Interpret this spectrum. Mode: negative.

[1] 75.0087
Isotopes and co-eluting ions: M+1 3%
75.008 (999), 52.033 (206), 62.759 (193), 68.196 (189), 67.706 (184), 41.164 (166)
Ion formula C2H3O3-; adduct and structure open. Possibly formed in the source. tR 12.8 min. CE 35.

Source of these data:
Source: Homo sapiens
MS platform: Thermo Orbitrap Fusion Lumos Tribrid
Preparation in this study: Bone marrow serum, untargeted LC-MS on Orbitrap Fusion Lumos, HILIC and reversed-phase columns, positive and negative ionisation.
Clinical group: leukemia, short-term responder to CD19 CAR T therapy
Method: HILIC negative
Time: day 28 after CAR T infusion
Treatment: CD19 CAR T cell therapy
Material: bone marrow serum
Data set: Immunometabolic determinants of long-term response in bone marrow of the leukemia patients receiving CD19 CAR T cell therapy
